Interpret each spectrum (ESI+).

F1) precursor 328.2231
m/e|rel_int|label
328.225|0.095|precursor
229.154|0.300|C11H21N2O3+ loss of C5H9NO
227.085|0.047|
215.139|0.651|C10H19N2O3+ loss of C6H11NO
211.144|0.075|C11H19N2O2+ loss of C5H11NO2
197.128|0.066|C10H17N2O2+ loss of C6H13NO2
183.150|0.091|C10H19N2O+ loss of C6H11NO3
170.081|0.069|C8H12NO3+ loss of C8H18N2O
169.134|0.081|C9H17N2O+ loss of C7H13NO3
154.086|0.033|
141.102|0.033|
133.032|0.036|
130.086|0.096|C6H12NO2+ loss of C10H18N2O2
129.102|0.055|C6H13N2O+ loss of C10H17NO3
126.054|0.032|
124.076|0.042|C7H10NO+
120.081|0.070|C8H10N+
116.071|0.065|C5H10NO2+
110.072|0.072|C5H8N3+
101.060|0.040|
88.040|0.032|
86.097|0.388|C5H12N+
84.081|0.391|C5H10N+
72.081|0.247|C4H10N+
71.069|0.034|
70.066|1.000|C4H8N+
56.050|0.036|
55.055|0.059|C4H7+
ID: Tentatively CCC(C)C(NC(=O)C1CCCN1C(=O)C(N)C(C)C)C(=O)O or a related isomer (C16H29N3O4, [M+H]+). (p = 0.52). Retention time: 134 s.
Structure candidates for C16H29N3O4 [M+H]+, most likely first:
- 0.28 Ile-Pro-Val, CCC(C)C(N)C(=O)N1CCCC1C(=O)NC(C(=O)O)C(C)C
- 0.10 Leu-Pro-Val, CC(C)CC(N)C(=O)N1CCCC1C(=O)NC(C(=O)O)C(C)C
- 0.03 CCC(C)C(NC(=O)C1CCCN1C(=O)C(N)C(C)C)C(=O)O
- 0.59 none of these

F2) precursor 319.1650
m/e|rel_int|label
319.165|1.000|precursor
275.137|0.012|
275.102|0.011|
230.081|0.008|
220.116|0.080|
219.113|0.294|C12H15N2O2+ loss of C5H8O2
196.016|0.010|
178.061|0.009|
148.049|0.008|
136.076|0.014|C8H10NO+ loss of C9H13NO3
130.086|0.018|C6H12NO2+ loss of C11H11NO2
129.102|0.015|C6H13N2O+ loss of C11H10O3
127.086|0.021|C6H11N2O+ loss of C11H12O3
126.091|0.038|C7H12NO+ loss of C10H11NO3
123.079|0.009|
120.081|0.025|C8H10N+ loss of C9H13NO4
119.060|0.068|C7H7N2+
116.071|0.035|C5H10NO2+
110.071|0.020|
101.060|0.036|C5H9O2+
86.097|0.055|C5H12N+
84.081|0.066|C5H10N+
84.045|0.013|C4H6NO+
83.050|0.015|C5H7O+
82.065|0.010|
72.081|0.019|C4H10N+
70.066|0.072|C4H8N+
55.055|0.029|C4H7+
ID: Tentative composition C17H23N2O4+. (p = 0.50). Retention time: 134 s.
Structure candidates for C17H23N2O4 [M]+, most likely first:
- 0.15 O=C(O)CCCCn1c[n+](CCCCC(=O)O)c2ccccc21 (in silico)
- 0.85 none of these

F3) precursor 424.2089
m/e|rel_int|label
336.155|0.255|C16H22N3O5+ loss of C4H8O2
239.102|0.076|
215.139|0.226|C10H19N2O3+
213.123|0.063|C10H17N2O3+
202.099|0.058|C11H12N3O+
197.128|0.091|C10H17N2O2+
187.144|0.100|C9H19N2O2+
185.128|0.072|C9H17N2O2+
182.081|0.234|C9H12NO3+
165.055|0.114|C9H9O3+
157.133|0.278|C8H17N2O+
147.113|0.085|C6H15N2O2+
136.076|0.259|C8H10NO+
130.086|0.155|C6H12NO2+
129.102|0.119|C6H13N2O+
120.080|0.082|C8H10N+
116.071|0.116|C5H10NO2+
110.072|0.182|C5H8N3+
102.055|0.099|C4H8NO2+
101.071|0.054|C4H9N2O+
87.100|0.073|
86.097|1.000|C5H12N+
84.081|0.502|C5H10N+
84.045|0.159|C4H6NO+
74.061|0.059|C3H8NO+
72.081|0.259|C4H10N+
70.066|0.422|C4H8N+
56.050|0.059|C3H6N+
ID: Tentatively Glu-Leu-Tyr, CC(C)CC(NC(=O)C(N)CCC(=O)O)C(=O)NC(Cc1ccc(O)cc1)C(=O)O or a related isomer (C20H29N3O7, [M+H]+). Likely class: Polypeptides. (p = 0.52). Retention time: 135 s.
Structure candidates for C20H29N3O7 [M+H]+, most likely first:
- 0.07 Glu-Leu-Tyr, CC(C)CC(NC(=O)C(N)CCC(=O)O)C(=O)NC(Cc1ccc(O)cc1)C(=O)O
- 0.05 Leu-Glu-Tyr, CC(C)CC(N)C(=O)NC(CCC(=O)O)C(=O)NC(Cc1ccc(O)cc1)C(=O)O
- 0.04 Glu-Ile-Tyr, CCC(C)C(NC(=O)C(N)CCC(=O)O)C(=O)NC(Cc1ccc(O)cc1)C(=O)O
- 0.03 Ile-Glu-Tyr, CCC(C)C(N)C(=O)NC(CCC(=O)O)C(=O)NC(Cc1ccc(O)cc1)C(=O)O
- 0.81 none of these

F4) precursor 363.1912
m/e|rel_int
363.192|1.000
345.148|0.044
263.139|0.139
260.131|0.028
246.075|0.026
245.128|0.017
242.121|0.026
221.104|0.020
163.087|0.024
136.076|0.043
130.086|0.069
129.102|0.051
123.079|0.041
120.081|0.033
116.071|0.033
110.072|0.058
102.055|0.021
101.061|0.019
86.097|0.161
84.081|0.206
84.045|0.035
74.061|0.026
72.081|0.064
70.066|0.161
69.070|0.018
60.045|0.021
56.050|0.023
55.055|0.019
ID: Fragments with one fitting formula: 136.076 C8H10NO+, 130.086 C6H12NO2+, 129.102 C6H13N2O+, 120.081 C8H10N+, 116.071 C5H10NO2+, 110.072 C5H8N3+, 102.055 C4H8NO2+, 86.097 C5H12N+, 84.081 C5H10N+, 84.045 C4H6NO+, 74.061 C3H8NO+, 72.081 C4H10N+, 70.066 C4H8N+, 69.070 C5H9+, 56.050 C3H6N+, 55.055 C4H7+. Candidate ion formulas, none certain: C19H27N2O5+ (79% of fragment height). Retention time: 135 s.

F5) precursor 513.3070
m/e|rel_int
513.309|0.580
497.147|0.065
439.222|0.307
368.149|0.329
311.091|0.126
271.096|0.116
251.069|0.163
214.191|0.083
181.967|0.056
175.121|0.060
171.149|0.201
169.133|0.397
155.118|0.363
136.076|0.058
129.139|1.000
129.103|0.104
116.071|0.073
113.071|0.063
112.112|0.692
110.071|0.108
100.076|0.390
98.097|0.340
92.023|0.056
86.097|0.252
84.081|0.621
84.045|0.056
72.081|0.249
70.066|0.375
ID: Fragments with one fitting formula: 171.149 C9H19N2O+, 155.118 C8H15N2O+, 136.076 C8H10NO+, 129.139 C7H17N2+, 129.103 C6H13N2O+, 116.071 C5H10NO2+, 113.071 C5H9N2O+, 112.112 C7H14N+, 110.071 C5H8N3+, 100.076 C5H10NO+, 98.097 C6H12N+, 86.097 C5H12N+, 84.081 C5H10N+, 84.045 C4H6NO+, 72.081 C4H10N+, 70.066 C4H8N+. Retention time: 136 s.

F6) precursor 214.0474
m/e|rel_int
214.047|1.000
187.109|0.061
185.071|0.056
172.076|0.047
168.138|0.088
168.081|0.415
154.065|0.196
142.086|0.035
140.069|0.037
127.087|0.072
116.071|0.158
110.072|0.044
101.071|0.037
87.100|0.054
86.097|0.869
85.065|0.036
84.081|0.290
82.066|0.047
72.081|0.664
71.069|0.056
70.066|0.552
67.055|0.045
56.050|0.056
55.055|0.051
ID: Tentative composition C10H9NNaO3+. Another ion of the same compound would help confirm this. Much of the strong signal is not assigned to this ion. Retention time: 136 s.

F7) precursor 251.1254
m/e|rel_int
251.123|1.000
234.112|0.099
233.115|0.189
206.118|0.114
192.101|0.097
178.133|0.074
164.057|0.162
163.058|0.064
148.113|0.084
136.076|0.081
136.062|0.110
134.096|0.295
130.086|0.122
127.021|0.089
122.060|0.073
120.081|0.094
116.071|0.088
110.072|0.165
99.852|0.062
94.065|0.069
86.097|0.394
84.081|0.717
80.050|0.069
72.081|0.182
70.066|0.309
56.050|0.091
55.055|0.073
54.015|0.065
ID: Losses from the precursor: H2O to 233.115. Fragments with one fitting formula: 164.057 C6H6N5O+, 134.096 C9H12N+, 130.086 C6H12NO2+, 120.081 C8H10N+, 116.071 C5H10NO2+, 110.072 C5H8N3+, 94.065 C6H8N+, 86.097 C5H12N+, 84.081 C5H10N+, 80.050 C5H6N+, 72.081 C4H10N+, 70.066 C4H8N+, 56.050 C3H6N+. Retention time: 137 s.

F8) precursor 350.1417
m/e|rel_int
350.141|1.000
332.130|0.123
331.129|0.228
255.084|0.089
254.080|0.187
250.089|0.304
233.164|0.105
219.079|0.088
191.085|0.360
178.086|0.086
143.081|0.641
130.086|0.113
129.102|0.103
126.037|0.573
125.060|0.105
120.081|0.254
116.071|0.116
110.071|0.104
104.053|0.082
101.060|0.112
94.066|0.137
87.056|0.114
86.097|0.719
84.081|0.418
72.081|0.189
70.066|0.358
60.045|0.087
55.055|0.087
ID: Fragments with one fitting formula: 143.081 C6H11N2O2+, 130.086 C6H12NO2+, 129.102 C6H13N2O+, 125.060 C7H9O2+, 120.081 C8H10N+, 116.071 C5H10NO2+, 110.071 C5H8N3+, 101.060 C5H9O2+, 94.066 C6H8N+, 87.056 C3H7N2O+, 86.097 C5H12N+, 84.081 C5H10N+, 72.081 C4H10N+, 70.066 C4H8N+, 60.045 C2H6NO+, 55.055 C4H7+. Retention time: 140 s.

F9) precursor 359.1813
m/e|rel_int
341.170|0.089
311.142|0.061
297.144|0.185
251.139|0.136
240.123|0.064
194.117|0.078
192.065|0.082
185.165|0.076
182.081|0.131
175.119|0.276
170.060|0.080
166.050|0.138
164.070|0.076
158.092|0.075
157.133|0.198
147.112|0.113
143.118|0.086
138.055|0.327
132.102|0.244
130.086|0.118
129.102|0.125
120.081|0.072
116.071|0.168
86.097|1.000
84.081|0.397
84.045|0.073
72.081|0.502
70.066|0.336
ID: Fragments with one fitting formula: 158.092 C6H12N3O2+, 143.118 C7H15N2O+, 138.055 C7H8NO2+, 132.102 C6H14NO2+, 130.086 C6H12NO2+, 129.102 C6H13N2O+, 120.081 C8H10N+, 116.071 C5H10NO2+, 86.097 C5H12N+, 84.081 C5H10N+, 84.045 C4H6NO+, 72.081 C4H10N+, 70.066 C4H8N+. Candidate ion formulas, none certain: C16H27N2O7+ (84% of fragment height). Retention time: 140 s.

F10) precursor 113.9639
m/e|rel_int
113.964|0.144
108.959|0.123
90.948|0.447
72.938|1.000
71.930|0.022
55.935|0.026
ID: Reads as iron adduct ion (FeC2H4NO+). (p = 0.97). Retention time: 141 s.

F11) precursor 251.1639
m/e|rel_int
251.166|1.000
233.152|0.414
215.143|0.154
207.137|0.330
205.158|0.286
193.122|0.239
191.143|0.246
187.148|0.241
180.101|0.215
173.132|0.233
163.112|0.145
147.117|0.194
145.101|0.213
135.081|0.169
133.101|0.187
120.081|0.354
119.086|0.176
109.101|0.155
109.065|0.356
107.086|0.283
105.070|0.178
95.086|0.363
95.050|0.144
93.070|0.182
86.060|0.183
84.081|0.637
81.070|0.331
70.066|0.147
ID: Losses from the precursor: 2 H2O to 215.143, CH2O2 to 205.158, C2H4O2 to 191.143, CH2O2 + H2O to 187.148. Fragments with one fitting formula: 173.132 C13H17+, 147.117 C11H15+, 145.101 C11H13+, 135.081 C9H11O+, 133.101 C10H13+, 119.086 C9H11+, 109.101 C8H13+, 109.065 C7H9O+, 107.086 C8H11+, 105.070 C8H9+, 95.086 C7H11+, 95.050 C6H7O+, 93.070 C7H9+, 86.060 C4H8NO+, 84.081 C5H10N+, 81.070 C6H9+, 70.066 C4H8N+. Retention time: 142 s.

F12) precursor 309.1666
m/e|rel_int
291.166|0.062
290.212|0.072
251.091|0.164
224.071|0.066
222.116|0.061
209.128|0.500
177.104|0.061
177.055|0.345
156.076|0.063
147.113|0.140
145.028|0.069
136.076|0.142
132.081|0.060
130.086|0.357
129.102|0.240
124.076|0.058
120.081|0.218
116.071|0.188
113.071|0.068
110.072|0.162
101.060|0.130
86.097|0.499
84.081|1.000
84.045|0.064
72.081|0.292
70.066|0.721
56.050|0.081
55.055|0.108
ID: Fragments with one fitting formula: 147.113 C6H15N2O2+, 136.076 C8H10NO+, 130.086 C6H12NO2+, 129.102 C6H13N2O+, 116.071 C5H10NO2+, 113.071 C5H9N2O+, 110.072 C5H8N3+, 101.060 C5H9O2+, 86.097 C5H12N+, 84.081 C5H10N+, 84.045 C4H6NO+, 72.081 C4H10N+, 70.066 C4H8N+. Candidate ion formulas, none certain: C13H21N6O3+ (87% of fragment height). Retention time: 142 s.

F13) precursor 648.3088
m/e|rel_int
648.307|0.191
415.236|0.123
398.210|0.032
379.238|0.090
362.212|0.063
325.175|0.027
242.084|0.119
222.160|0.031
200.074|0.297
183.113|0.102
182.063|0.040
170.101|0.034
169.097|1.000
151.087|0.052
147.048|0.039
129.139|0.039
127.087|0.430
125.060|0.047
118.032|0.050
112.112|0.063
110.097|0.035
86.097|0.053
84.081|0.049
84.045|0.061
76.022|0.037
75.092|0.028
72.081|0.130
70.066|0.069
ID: Fragments with one fitting formula: 151.087 C8H11N2O+, 127.087 C6H11N2O+, 112.112 C7H14N+, 86.097 C5H12N+, 84.045 C4H6NO+, 72.081 C4H10N+, 70.066 C4H8N+. Candidate ion formulas, none certain: C36H46N3O6S+ (100% of fragment height). Retention time: 143 s.

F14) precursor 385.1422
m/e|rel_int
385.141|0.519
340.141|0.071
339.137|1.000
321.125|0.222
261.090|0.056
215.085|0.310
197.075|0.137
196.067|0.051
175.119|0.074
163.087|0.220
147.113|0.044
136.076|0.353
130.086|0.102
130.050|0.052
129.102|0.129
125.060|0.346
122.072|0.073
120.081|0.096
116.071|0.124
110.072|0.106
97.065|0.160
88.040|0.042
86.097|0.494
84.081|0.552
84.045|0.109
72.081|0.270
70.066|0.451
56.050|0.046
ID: Losses from the precursor: CH2O2 to 339.137. Candidate ion formulas, none certain: C17H25N2O6S+ (91% of fragment height); C20H22ClN4O2+ (90% of fragment height). The first would be C17H24N2O6S as [M+H]+. Under C17H25N2O6S+: peaks explained: 339.137 C16H23N2O4S+, 261.090 C10H17N2O4S+, 215.085 C9H15N2O2S+, 197.075 C9H13N2OS+, 163.087 C9H11N2O+, 147.113 C6H15N2O2+, 136.076 C8H10NO+, 130.086 C6H12NO2+, 130.050 C5H8NO3+, 129.102 C6H13N2O+, 125.060 C7H9O2+, 120.081 C8H10N+, 116.071 C5H10NO2+, 97.065 C6H9O+, 88.040 C3H6NO2+, 86.097 C5H12N+, 84.081 C5H10N+, 84.045 C4H6NO+, 72.081 C4H10N+, 70.066 C4H8N+, 56.050 C3H6N+. Retention time: 144 s.

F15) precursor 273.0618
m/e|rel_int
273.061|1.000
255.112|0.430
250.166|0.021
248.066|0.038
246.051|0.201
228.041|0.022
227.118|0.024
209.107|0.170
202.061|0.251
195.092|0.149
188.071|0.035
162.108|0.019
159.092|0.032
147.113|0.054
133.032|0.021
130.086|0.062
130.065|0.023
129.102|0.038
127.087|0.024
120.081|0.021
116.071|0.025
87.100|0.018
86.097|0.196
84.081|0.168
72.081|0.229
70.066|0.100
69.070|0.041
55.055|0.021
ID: Tentative composition C12H9N4O4+. A better scan would help confirm this. Retention time: 144 s.

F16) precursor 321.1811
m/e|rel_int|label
321.180|1.000|precursor
303.135|0.053|
302.119|0.036|
235.107|0.048|C12H15N2O3+ loss of C5H10O
223.108|0.105|C11H15N2O3+ loss of C6H10O
221.128|0.055|C12H17N2O2+ loss of C5H8O2
205.097|0.051|C11H13N2O2+ loss of C6H12O2
191.085|0.112|C15H11+ loss of C2H14N2O4
177.103|0.055|C10H13N2O+ loss of C7H12O3
175.119|0.076|
166.086|0.171|C9H12NO2+ loss of C8H13NO2
162.093|0.036|
157.097|0.088|C7H13N2O2+ loss of C10H12O2
130.086|0.113|C6H12NO2+ loss of C11H13NO2
129.103|0.093|C6H13N2O+ loss of C11H12O3
120.081|0.219|C8H10N+
116.071|0.086|C5H10NO2+
114.055|0.058|C5H8NO2+
110.072|0.055|
88.040|0.073|C3H6NO2+
86.097|0.419|C5H12N+
85.084|0.038|
84.081|0.398|C5H10N+
84.045|0.049|C4H6NO+
81.034|0.179|C5H5O+
72.081|0.530|C4H10N+
70.066|0.297|C4H8N+
55.055|0.035|C4H7+
ID: Tentative composition C17H25N2O4+. (p = 0.70). Retention time: 146 s.
Structure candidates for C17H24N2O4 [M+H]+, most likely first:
- 0.10 CC(=O)NC(CC(C)C)C(=O)NC(Cc1ccccc1)C(=O)O
- 0.90 none of these

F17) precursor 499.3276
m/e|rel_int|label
499.327|0.927|precursor
482.302|0.060|C28H40N3O4+ loss of NH3
425.242|0.040|C25H33N2O4+ loss of C3H10N2
351.275|0.073|C19H35N4O2+ loss of C9H8O2
277.191|0.220|C16H25N2O2+
220.133|0.090|C13H18NO2+
209.141|0.049|C10H17N4O+
207.120|0.046|
206.117|0.736|C12H16NO2+
205.133|0.114|C12H17N2O+
149.060|0.041|C9H9O2+
136.076|0.022|
130.086|0.027|
129.139|0.585|C7H17N2+
116.071|0.028|
112.112|1.000|C7H14N+
110.071|0.036|
107.050|0.088|C7H7O+
86.097|0.080|C5H12N+
84.081|0.230|C5H10N+
72.081|0.122|C4H10N+
70.066|0.101|C4H8N+
58.066|0.065|C3H8N+
ID: Tentatively O=C(CCc1ccccc1O)NCCCNCCCCNCCCNC(=O)CCc1ccccc1O or a related isomer (C28H42N4O4, [M+H]+). Likely class: Phenols. (p = 0.51). Retention time: 146 s.
Structure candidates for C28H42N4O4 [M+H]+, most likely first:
- 0.17 O=C(CCc1ccccc1O)NCCCNCCCCNCCCNC(=O)CCc1ccccc1O
- 0.07 NCCCNCCCCN(CCCNC(=O)CCc1ccc(O)cc1)C(=O)CCc1ccc(O)cc1 (in silico)
- 0.04 O=C(CCc1ccc(O)cc1)NCCCNCCCCNCCCNC(=O)CCc1ccc(O)cc1
- 0.72 none of these

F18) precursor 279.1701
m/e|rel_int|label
279.170|0.048|precursor
237.123|0.039|
233.165|0.024|
219.113|0.023|
204.044|0.078|
192.102|0.044|C11H14NO2+ loss of C4H9NO
191.118|0.043|C11H15N2O+ loss of C4H8O2
175.123|0.156|C11H15N2+ loss of C4H8O3
163.123|0.023|
158.096|0.022|
156.011|0.035|
148.112|0.138|C10H14N+ loss of C5H9NO3
146.096|0.060|C10H12N+ loss of C5H11NO3
140.070|0.033|
134.096|0.061|C9H12N+ loss of C6H11NO3
132.102|0.040|
130.086|0.031|
128.071|0.043|C6H10NO2+ loss of C9H13NO
124.087|0.042|
122.060|0.079|C7H8NO+ loss of C8H15NO2
121.084|0.035|
120.081|1.000|C8H10N+ loss of C7H13NO3
112.076|0.024|
94.066|0.034|
86.097|0.091|C5H12N+ loss of C10H11NO3
84.081|0.060|C5H10N+ loss of C10H13NO3
82.066|0.072|C5H8N+ loss of C10H15NO3
70.066|0.022|
ID: Tentatively Phenylalanylisoleucine, CCC(C)C(NC(=O)C(N)Cc1ccccc1)C(=O)O or a related isomer (C15H22N2O3, [M+H]+). Likely class: Carboxylic acids and derivatives. (p = 0.53). Retention time: 146 s.

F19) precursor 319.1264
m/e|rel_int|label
319.126|1.000|precursor
301.117|0.384|C14H18N2NaO4+ loss of H2O
257.126|0.061|C13H18N2NaO2+ loss of CH2O3
232.094|0.058|C11H15NNaO3+ loss of C3H5NO2
231.110|0.098|C11H16N2NaO2+ loss of C3H4O3
219.113|0.037|C12H15N2O2+ loss of C2H5NaO3
213.100|0.042|C11H14N2NaO+ loss of C3H6O4
187.144|0.042|
176.107|0.200|C11H14NO+ loss of C3H6NNaO4
160.097|0.047|C7H14NO3+ loss of C7H6NNaO2
147.112|0.056|C6H15N2O2+ loss of C8H5NaO3
146.118|0.041|C7H16NO2+ loss of C7H4NNaO3
145.097|0.035|C6H13N2O2+ loss of C8H7NaO3
136.076|0.062|C8H10NO+ loss of C6H10NNaO4
130.086|0.080|C6H12NO2+ loss of C8H8NNaO3
129.102|0.071|C6H13N2O+ loss of C8H7NaO4
120.081|0.116|C8H10N+ loss of C6H10NNaO5
116.071|0.047|C5H10NO2+
110.071|0.040|
100.076|0.093|C5H10NO+
86.097|0.374|C5H12N+
84.081|0.210|C5H10N+
84.045|0.027|C4H6NO+
74.061|0.041|C3H8NO+
72.081|0.054|C4H10N+
70.066|0.123|C4H8N+
69.071|0.035|C5H9+
56.050|0.029|C3H6N+
ID: Tentative composition C14H20N2NaO5+. Another ion of the same compound would help confirm this. (p = 0.69). Retention time: 146 s.

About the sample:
Organism or sample type: Rattus norvegicus
Instrument: Q Exactive
Time: time point 1
Treatment: control diet
Material: feces
Latitude and longitude as deposited: 42.06 N, 87.67 W
Extract: methanol-water methanol-water (1:1)
Strain: Sprague Dawley
Method: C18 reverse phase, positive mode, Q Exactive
Data set: ONR Primary - Stool and Plasma
Repository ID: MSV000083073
